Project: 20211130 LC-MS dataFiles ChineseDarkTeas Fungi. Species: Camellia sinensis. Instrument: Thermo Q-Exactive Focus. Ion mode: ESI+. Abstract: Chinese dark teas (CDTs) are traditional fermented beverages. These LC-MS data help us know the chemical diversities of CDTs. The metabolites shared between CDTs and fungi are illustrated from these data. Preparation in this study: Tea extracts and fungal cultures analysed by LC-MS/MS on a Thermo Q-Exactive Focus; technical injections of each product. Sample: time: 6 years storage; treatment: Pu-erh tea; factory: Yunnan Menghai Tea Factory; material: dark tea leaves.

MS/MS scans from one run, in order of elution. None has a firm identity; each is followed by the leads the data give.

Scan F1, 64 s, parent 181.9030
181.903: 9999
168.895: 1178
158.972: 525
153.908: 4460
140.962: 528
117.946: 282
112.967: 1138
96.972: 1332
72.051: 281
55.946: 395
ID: Reads as inorganic or metal-containing ion. (p = 0.80)

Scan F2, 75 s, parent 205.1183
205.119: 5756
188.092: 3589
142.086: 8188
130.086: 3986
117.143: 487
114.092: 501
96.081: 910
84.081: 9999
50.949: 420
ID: Neutral losses: NH3 to 188.092, C2H5NO2 to 130.086. Fragment formulas: 188.092 C8H14NO4+, 142.086 C7H12NO2+, 130.086 C6H12NO2+, 84.081 C5H10N+. Likely CML - carboxymethyl lysine, NC(CCCCNCC(=O)O)C(=O)O (C8H16N2O4, [M+H]+). (p = 0.74).
Structure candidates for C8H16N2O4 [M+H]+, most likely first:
- CML - carboxymethyl lysine, NC(CCCCNCC(=O)O)C(=O)O 74%
- N-(1-Carboxymethyl)-lysine, NCCCCC(NCC(=O)O)C(=O)O 5%
- not listed 21%

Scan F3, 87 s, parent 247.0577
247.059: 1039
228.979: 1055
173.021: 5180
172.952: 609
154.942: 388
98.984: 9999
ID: Likely glycero-3-phospho-(1'-glycerol), O=P(O)(OCC(O)CO)OCC(O)CO (C6H15O8P, [M+H]+). (p = 0.72).
Structure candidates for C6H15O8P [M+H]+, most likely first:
- glycero-3-phospho-(1'-glycerol), O=P(O)(OCC(O)CO)OCC(O)CO 72%
- O=P(O)(OCC(O)CO)OC(CO)CO 4%
- not listed 24%

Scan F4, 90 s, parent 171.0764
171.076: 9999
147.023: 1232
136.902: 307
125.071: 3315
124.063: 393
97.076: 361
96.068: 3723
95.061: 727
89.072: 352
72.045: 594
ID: Neutral losses: CH2O2 to 125.071. Assigned ions: 125.071 C6H9N2O+, 97.076 C5H9N2+, 95.061 C5H7N2+, 72.045 C3H6NO+. [M+H]+ of C7H10N2O3; best candidate, uncertain: 1-methyl-5-imidazolelactic acid, Cn1cncc1CC(O)C(=O)O. Class: Azoles. (p = 0.54).
Structure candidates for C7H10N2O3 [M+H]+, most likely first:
- 1-methyl-5-imidazolelactic acid, Cn1cncc1CC(O)C(=O)O 54%
- 2-hydroxy-3-(1-methylimidazol-4-yl)propanoic acid, Cn1cnc(CC(O)C(=O)O)c1 7%
- not listed 39%

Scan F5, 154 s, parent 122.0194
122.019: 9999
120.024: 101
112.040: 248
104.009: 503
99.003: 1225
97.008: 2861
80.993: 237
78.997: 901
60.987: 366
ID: Neutral losses: H2O to 104.009. No formula scored well. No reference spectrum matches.

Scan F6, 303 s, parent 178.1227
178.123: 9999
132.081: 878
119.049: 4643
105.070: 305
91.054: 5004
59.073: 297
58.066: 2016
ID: Neutral losses: C2H6O to 132.081, C3H9N to 119.049. [M]+ of C11H16NO; best candidate, uncertain: trimethyl(phenacyl)azanium, C[N+](C)(C)CC(=O)c1ccccc1. (p = 0.51).
Structure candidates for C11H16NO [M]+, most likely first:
- trimethyl(phenacyl)azanium, C[N+](C)(C)CC(=O)c1ccccc1 51%
- not listed 49%

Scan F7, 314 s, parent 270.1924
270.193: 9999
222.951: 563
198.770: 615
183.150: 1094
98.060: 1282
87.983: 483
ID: Tentatively cyclo(L-Leu-Arg), CC(C)CC1NC(=O)C(CCCNC(=N)N)NC1=O or a related isomer (C12H23N5O2, [M+H]+). A better scan would help confirm this. (p = 0.51).
Structure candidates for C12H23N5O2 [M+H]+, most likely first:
- cyclo(L-Leu-Arg), CC(C)CC1NC(=O)C(CCCNC(=N)N)NC1=O 39%
- CCC(C)C1NC(=O)C(CCCNC(=N)N)NC1=O (in silico) 6%
- not listed 55%

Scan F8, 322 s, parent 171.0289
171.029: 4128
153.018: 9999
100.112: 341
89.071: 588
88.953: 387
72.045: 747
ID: Neutral losses: H2O to 153.018. Likely Phloroglucinol carboxylic acid, O=C(O)c1c(O)cc(O)cc1O (C7H6O5, [M+H]+). (p = 0.74).
Structure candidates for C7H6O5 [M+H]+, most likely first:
- Phloroglucinol carboxylic acid, O=C(O)c1c(O)cc(O)cc1O 74%
- 4-hydroxy-2-methyl-6-oxopyran-3-carboxylic acid, Cc1oc(=O)cc(O)c1C(=O)O 5%
- not listed 21%

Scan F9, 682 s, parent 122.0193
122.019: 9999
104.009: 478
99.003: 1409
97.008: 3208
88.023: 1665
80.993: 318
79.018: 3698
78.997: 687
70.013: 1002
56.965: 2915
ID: Neutral losses: H2O to 104.009. No formula scored well. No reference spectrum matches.

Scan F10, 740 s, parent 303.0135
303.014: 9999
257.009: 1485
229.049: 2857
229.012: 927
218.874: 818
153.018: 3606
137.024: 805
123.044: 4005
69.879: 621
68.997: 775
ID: Neutral losses: CH2O2 to 257.009, C2H2O3 to 229.012. Tentative composition C14H7O8+.

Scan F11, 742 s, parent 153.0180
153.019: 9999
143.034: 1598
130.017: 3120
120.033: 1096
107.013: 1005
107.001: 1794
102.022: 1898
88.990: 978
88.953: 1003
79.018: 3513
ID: Neutral losses: CH2O2 to 107.013, C2H2O3 to 79.018. The ion is C7H5O4+. Possibly formed in the source.

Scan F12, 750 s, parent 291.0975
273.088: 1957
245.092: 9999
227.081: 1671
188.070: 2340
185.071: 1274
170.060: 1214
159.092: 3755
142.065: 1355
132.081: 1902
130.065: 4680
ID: Neutral losses: H2O to 273.088, CH2O2 to 245.092, CH2O2 + H2O to 227.081. Fragment formulas: 245.092 C13H13N2O3+, 130.065 C9H8N+. [M+H]+ of C14H14N2O5; best candidate, uncertain: Malonyltryptophan, O=C(O)CC(=O)NC(Cc1c[nH]c2ccccc12)C(=O)O. Class: Carboxylic acids and derivatives. (p = 0.67).
Structure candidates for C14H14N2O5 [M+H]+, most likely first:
- Malonyltryptophan, O=C(O)CC(=O)NC(Cc1c[nH]c2ccccc12)C(=O)O 67%
- not listed 33%

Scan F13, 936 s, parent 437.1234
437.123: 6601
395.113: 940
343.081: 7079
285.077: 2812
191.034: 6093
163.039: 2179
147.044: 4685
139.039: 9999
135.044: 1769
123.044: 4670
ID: Assigned ions: 343.081 C18H15O7+, 191.034 C10H7O4+, 147.044 C9H7O2+, 139.039 C7H7O3+. Ion C24H21O8+, likely [M+H]+ of C24H20O8; structure open. (p = 0.98).
Structure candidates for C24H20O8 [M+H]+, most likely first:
- O=C1CC(c2ccc(O)cc2)c2c(cc(O)c3c2OC(c2ccc(O)c(O)c2)C(O)C3)O1 30%
- O=C1CC(c2ccc(O)cc2)c2c(O)cc3c(c2O1)CC(O)C(c1ccc(O)c(O)c1)O3 (in silico) 9%
- not listed 61%

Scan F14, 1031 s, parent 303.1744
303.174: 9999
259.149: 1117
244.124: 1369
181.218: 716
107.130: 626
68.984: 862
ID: The ion is C22H23O+. A better scan would help confirm this. (p = 0.96)

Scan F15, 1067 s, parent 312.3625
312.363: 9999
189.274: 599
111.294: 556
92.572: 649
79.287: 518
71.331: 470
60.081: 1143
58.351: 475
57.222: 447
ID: The ion is C21H46N+. A better scan would help confirm this.
